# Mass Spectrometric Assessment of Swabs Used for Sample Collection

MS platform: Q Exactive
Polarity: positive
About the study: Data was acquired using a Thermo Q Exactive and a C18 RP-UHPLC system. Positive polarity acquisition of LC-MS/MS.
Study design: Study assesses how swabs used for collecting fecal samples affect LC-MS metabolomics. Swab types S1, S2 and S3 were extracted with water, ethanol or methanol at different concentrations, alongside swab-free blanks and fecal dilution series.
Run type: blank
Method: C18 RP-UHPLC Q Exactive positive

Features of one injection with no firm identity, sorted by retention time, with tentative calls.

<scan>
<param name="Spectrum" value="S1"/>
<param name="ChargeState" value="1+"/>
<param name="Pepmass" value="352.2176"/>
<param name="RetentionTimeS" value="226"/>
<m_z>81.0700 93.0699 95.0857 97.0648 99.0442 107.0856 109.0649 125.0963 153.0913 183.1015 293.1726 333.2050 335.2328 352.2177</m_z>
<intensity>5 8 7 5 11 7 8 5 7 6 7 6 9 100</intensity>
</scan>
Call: Low-mass fragments fit 109.0649 C7H9O+, 107.0856 C8H11+, 99.0442 C5H7O2+, 97.0648 C6H9O+, 95.0857 C7H11+, 93.0699 C7H9+, 81.0700 C6H9+. No formula scored well. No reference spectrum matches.

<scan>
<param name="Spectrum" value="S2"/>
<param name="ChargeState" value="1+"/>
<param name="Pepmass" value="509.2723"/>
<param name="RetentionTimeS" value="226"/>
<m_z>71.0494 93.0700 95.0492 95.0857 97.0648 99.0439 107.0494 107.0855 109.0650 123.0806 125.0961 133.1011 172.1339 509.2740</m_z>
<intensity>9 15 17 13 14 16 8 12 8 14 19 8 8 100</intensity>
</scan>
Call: Low-mass fragments fit 172.1339 C9H18NO2+, 133.1011 C10H13+, 109.0650 C7H9O+, 107.0855 C8H11+, 107.0494 C7H7O+, 99.0439 C5H7O2+, 97.0648 C6H9O+, 95.0857 C7H11+, 95.0492 C6H7O+, 93.0700 C7H9+, 71.0494 C4H7O+. No formula scored well. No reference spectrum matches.

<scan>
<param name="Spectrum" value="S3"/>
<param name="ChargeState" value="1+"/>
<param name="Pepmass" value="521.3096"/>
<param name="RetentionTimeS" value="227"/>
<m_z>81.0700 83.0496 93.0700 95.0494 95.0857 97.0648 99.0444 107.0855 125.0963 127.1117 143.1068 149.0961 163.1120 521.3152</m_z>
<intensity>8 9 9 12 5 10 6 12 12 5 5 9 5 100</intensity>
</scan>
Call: Tentative formulas, best first: C29H45O8+ (score 0.73, explains 100%). Assuming C29H45O8+: fragments: 163.1120 C11H15O+, 149.0961 C10H13O+, 143.1068 C8H15O2+, 127.1117 C8H15O+, 107.0855 C8H11+, 99.0444 C5H7O2+, 97.0648 C6H9O+, 95.0857 C7H11+, 95.0494 C6H7O+, 93.0700 C7H9+, 83.0496 C5H7O+, 81.0700 C6H9+. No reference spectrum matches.

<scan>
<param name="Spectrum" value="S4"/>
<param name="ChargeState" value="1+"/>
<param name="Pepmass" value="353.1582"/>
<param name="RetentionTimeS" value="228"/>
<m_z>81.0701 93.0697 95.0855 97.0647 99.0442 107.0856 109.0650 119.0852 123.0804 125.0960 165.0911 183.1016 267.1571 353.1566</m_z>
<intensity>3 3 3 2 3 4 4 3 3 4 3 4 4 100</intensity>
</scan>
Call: Mass differences fit C3H2O3 to 267.1571. Low-mass fragments fit 119.0852 C9H11+, 109.0650 C7H9O+, 107.0856 C8H11+, 99.0442 C5H7O2+, 97.0647 C6H9O+, 95.0855 C7H11+, 93.0697 C7H9+, 81.0701 C6H9+. No formula scored well. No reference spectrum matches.

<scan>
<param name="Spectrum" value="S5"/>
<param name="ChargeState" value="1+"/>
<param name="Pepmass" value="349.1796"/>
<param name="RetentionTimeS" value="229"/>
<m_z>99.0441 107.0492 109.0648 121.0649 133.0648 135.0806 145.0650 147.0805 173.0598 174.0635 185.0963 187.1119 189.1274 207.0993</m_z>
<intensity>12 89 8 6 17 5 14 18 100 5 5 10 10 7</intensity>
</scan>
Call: Best ion formula, uncertain: C23H25O3+.
Peak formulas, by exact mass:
- 189.1274 C13H17O+ (loss of C10H8O2)
- 187.1119 C13H15O+ (loss of C10H10O2)
- 185.0963 C13H13O+ (loss of C10H12O2)
- 173.0598 C11H9O2+ (loss of C12H16O)
- 147.0805 C10H11O+
- 145.0650 C10H9O+
- 135.0806 C9H11O+
- 133.0648 C9H9O+
- 121.0649 C8H9O+
- 109.0648 C7H9O+
- 107.0492 C7H7O+
- 99.0441 C5H7O2+

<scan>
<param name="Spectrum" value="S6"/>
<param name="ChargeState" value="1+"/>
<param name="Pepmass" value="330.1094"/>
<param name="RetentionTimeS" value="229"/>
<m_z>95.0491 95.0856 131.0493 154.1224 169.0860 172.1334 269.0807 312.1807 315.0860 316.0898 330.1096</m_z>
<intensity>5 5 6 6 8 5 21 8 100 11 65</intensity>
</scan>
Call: Low-mass fragments fit 172.1334 C9H18NO2+. Tentative formulas, best first: C14H21NO6P+ (score 0.45, explains 78%). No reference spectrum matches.

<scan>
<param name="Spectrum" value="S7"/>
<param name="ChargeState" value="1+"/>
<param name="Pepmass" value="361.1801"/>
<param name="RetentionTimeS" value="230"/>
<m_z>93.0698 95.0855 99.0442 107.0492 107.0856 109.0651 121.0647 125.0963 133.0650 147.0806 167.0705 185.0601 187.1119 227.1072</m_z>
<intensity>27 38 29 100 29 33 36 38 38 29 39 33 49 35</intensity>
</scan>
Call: Low-mass fragments fit 121.0647 C8H9O+, 109.0651 C7H9O+, 107.0856 C8H11+, 107.0492 C7H7O+, 99.0442 C5H7O2+, 95.0855 C7H11+, 93.0698 C7H9+. No formula scored well. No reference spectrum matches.

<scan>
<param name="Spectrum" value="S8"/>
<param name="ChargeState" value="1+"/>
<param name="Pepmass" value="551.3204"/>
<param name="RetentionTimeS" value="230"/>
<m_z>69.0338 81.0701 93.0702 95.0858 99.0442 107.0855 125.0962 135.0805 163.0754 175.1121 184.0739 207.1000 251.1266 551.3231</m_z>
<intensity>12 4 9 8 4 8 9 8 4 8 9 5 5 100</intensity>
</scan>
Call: Low-mass fragments fit 135.0805 C9H11O+, 107.0855 C8H11+, 99.0442 C5H7O2+, 95.0858 C7H11+, 93.0702 C7H9+, 81.0701 C6H9+, 69.0338 C4H5O+. No formula scored well. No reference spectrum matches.
